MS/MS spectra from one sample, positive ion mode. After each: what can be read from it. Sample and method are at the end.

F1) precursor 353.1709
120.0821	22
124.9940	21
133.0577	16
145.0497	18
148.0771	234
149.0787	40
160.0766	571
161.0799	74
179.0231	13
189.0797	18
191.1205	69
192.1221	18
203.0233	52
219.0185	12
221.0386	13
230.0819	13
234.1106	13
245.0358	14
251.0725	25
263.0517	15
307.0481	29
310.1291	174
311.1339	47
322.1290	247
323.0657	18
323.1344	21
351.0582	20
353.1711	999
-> Ion formula probably C17H25N2O6+. This scan alone may not settle the call. (p = 0.73). Retention time: 0.6 min.
Assigned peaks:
  160.0766 C10H10NO+
  310.1291 C15H20NO6+
  322.1290 C16H20NO6+
  353.1711 C17H25N2O6+ (precursor)

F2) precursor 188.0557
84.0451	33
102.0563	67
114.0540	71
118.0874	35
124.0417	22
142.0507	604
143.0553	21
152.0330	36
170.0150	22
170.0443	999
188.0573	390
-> Composition C7H10NO5+; not identified further. This scan alone may not settle the call. (p = 0.98). Retention time: 0.4 min.
Assigned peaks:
  142.0507 C6H8NO3+
  170.0443 C7H8NO4+
  188.0573 C7H10NO5+ (precursor)

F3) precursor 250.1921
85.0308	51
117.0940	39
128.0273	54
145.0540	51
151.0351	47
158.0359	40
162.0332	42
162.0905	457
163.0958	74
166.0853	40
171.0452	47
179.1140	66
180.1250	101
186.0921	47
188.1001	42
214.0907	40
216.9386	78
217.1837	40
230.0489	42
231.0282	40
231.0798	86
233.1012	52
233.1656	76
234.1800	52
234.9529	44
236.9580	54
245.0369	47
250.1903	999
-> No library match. Formula: undetermined. Mass differences fit NH3 to 233.1656. Retention time: 0.6 min.

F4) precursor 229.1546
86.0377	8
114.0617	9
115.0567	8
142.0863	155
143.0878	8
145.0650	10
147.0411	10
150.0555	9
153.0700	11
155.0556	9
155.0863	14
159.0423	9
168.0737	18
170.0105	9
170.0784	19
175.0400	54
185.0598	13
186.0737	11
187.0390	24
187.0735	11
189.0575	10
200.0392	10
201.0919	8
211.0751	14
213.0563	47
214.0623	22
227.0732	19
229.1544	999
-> Ion formula probably C11H21N2O3+. This scan alone may not settle the call. Retention time: 0.4 min.

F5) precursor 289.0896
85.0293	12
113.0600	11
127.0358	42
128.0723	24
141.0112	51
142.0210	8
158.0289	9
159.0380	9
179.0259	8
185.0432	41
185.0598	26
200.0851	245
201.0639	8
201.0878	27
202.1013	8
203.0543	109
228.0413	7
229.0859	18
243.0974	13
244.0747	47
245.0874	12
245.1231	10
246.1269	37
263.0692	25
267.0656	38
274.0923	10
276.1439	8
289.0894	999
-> Likely formula C10H18O8 ([M+Na]+, ion C10H18NaO8+). Retention time: 0.6 min.

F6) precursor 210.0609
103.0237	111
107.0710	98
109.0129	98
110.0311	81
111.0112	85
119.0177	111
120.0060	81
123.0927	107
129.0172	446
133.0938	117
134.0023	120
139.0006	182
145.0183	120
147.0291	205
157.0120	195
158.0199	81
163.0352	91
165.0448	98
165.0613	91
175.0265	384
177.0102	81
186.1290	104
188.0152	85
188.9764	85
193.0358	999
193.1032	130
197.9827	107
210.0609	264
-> Ion formula probably C6H12NO7+. Retention time: 0.4 min.

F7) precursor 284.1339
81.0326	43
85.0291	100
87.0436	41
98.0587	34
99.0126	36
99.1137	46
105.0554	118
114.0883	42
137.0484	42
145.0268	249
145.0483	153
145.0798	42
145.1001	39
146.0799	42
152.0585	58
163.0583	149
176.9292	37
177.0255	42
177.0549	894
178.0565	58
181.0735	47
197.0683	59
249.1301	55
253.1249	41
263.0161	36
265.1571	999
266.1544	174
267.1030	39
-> Ion formula probably C10H22NO8+. Another ion of the same compound would help confirm this. Some main peaks are unassigned, so the spectrum may be mixed. Retention time: 0.6 min.

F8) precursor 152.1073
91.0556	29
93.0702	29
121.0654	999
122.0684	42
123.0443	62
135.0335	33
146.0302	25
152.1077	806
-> Composition C9H14NO+; not identified further. This scan alone may not settle the call. (p = 0.98). Retention time: 0.5 min.
Assigned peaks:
  121.0654 C8H9O+
  152.1077 C9H14NO+ (precursor)

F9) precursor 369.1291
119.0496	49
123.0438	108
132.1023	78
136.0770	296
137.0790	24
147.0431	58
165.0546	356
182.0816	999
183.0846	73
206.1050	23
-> Likely formula C16H20N2O8 ([M+H]+, ion C16H21N2O8+). (p = 0.85). Retention time: 0.4 min.
Assigned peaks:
  119.0496 C8H7O+
  123.0438 C7H7O2+
  132.1023 C6H14NO2+
  165.0546 C9H9O3+
  182.0816 C9H12NO3+

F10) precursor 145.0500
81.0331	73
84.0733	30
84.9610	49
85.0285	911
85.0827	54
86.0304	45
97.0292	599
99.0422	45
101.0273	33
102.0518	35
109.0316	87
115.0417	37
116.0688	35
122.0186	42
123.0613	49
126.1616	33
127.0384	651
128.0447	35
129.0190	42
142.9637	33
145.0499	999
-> Composition C6H9O4+; not identified further. This scan alone may not settle the call. (p = 0.98). Retention time: 0.6 min.
Assigned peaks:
  81.0331 C5H5O+
  85.0285 C4H5O2+
  97.0292 C5H5O2+
  127.0384 C6H7O3+
  129.0190 C5H5O4+
  145.0499 C6H9O4+ (precursor)

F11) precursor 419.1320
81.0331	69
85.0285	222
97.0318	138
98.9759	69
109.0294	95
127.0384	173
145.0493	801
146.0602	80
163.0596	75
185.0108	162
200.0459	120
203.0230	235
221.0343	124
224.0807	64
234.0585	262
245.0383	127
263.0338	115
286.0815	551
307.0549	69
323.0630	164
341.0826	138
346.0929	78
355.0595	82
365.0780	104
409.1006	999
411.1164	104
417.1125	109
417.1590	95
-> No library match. Formula: undetermined. Fragments with one fitting formula: 109.0294 C6H5O2+, 85.0285 C4H5O2+. Retention time: 0.6 min.

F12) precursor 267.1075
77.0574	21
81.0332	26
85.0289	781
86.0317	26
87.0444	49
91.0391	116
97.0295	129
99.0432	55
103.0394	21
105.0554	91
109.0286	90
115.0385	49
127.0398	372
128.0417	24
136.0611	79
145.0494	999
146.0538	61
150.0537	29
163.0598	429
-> Ion formula probably C10H19O8+. (p = 0.57). Retention time: 0.6 min.
Assigned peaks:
  85.0289 C4H5O2+
  87.0444 C4H7O2+
  91.0391 C3H7O3+
  97.0295 C5H5O2+
  105.0554 C4H9O3+
  109.0286 C6H5O2+
  115.0385 C5H7O3+
  127.0398 C6H7O3+
  145.0494 C6H9O4+
  163.0598 C6H11O5+

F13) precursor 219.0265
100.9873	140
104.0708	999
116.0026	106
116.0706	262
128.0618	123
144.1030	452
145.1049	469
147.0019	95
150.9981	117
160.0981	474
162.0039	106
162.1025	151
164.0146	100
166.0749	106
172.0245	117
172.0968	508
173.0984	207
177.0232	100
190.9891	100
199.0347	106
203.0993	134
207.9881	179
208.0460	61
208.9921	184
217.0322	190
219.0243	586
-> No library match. Formula: undetermined. Retention time: 0.3 min.

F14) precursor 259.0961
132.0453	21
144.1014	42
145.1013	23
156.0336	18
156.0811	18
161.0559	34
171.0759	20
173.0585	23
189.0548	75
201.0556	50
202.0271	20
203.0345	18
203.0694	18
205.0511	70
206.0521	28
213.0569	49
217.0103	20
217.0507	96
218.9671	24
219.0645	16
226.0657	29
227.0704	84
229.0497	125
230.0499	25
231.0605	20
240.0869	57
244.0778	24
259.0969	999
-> Composition C15H15O4+; not identified further. Retention time: 0.4 min.

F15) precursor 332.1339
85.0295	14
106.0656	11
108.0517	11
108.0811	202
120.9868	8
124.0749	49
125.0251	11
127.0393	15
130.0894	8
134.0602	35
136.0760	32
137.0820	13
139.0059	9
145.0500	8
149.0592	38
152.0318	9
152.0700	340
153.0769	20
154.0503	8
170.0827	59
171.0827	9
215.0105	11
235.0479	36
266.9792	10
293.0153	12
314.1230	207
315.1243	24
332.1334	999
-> Tentatively Pyridoxine + O-Hex, Cc1ncc(COC2OC(CO)C(O)C(O)C2O)c(CO)c1O or a related isomer (C14H21NO8, [M+H]+). Likely class: Pyridines and derivatives. (p = 0.65). Retention time: 0.4 min.
Candidates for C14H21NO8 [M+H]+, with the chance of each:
  23% Pyridoxine + O-Hex, Cc1ncc(COC2OC(CO)C(O)C(O)C2O)c(CO)c1O
  6% Cc1ncc(COCC2OC(O)C(O)C(O)C2O)c(CO)c1O
  4% Cc1ncc(COC2(CO)OC(CO)C(O)C2O)c(CO)c1O
  67% other
Assigned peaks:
  85.0295 C4H5O2+
  108.0811 C7H10N+
  124.0749 C7H10NO+
  127.0393 C6H7O3+
  134.0602 C8H8NO+
  136.0760 C8H10NO+
  149.0592 C9H9O2+
  152.0700 C8H10NO2+
  153.0769 C5H13O5+
  235.0479 C11H9NO5+•
  314.1230 C14H20NO7+
  332.1334 C14H22NO8+ (precursor)

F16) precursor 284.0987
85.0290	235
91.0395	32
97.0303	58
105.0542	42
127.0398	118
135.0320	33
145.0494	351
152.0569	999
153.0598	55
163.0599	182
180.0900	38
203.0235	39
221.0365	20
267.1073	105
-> Tentatively Guanosine, Nc1nc2c(ncn2C2OC(CO)C(O)C2O)c(=O)[nH]1 or a related isomer (C10H13N5O5, [M+H]+). Likely class: Purine nucleosides. (p = 0.61). Retention time: 0.5 min.
Candidates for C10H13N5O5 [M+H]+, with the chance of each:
  5% Crotonoside, Nc1nc(O)nc2c1ncn2C1OC(CO)C(O)C1O
  5% Guanosine, Nc1nc2c(ncn2C2OC(CO)C(O)C2O)c(=O)[nH]1
  90% other
Assigned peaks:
  85.0290 C4H5O2+
  105.0542 C4H9O3+
  127.0398 C6H7O3+
  145.0494 C6H9O4+
  152.0569 C5H6N5O+
  163.0599 C6H11O5+

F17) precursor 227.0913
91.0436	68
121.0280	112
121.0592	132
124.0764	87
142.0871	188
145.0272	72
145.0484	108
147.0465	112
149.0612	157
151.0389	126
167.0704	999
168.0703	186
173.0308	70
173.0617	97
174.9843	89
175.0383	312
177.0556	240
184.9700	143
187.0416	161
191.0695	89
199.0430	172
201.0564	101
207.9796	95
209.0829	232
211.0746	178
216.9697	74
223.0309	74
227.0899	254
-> Composition C11H15O5+; not identified further. Retention time: 0.5 min.

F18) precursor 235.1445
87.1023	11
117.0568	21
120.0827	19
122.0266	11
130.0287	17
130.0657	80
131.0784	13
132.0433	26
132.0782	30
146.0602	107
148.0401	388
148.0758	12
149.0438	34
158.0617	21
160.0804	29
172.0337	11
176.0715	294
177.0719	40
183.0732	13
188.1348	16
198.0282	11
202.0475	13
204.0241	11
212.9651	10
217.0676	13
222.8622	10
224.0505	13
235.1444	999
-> Likely formula C13H19N2O2 ([M]+, ion C13H19N2O2+). (p = 0.83). Retention time: 0.5 min.
Candidates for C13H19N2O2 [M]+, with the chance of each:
  18% C[N+](C)(C)CCC1(O)C(=O)Nc2ccccc21 (in silico)
  82% other
Assigned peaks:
  130.0657 C9H8N+
  146.0602 C9H8NO+
  148.0401 C8H6NO2+
  176.0715 C10H10NO2+
  235.1444 C13H19N2O2+ (precursor)

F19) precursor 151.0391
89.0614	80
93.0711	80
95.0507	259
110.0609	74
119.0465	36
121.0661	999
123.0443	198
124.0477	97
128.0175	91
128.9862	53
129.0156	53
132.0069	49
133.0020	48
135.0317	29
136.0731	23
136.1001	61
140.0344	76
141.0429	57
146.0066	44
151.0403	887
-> Likely formula C8H6O3 ([M+H]+, ion C8H7O3+). Retention time: 0.5 min.

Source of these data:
Source: Citrus sinensis
Instrument: maXis 4G
Preparation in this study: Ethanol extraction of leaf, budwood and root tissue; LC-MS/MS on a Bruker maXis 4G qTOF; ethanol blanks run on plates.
This injection: disease rating: 3; extract: ethanol; genotype: rootstock Swingle; setting: orchard grove; strain: Valencia scion; material: Leaf
Study: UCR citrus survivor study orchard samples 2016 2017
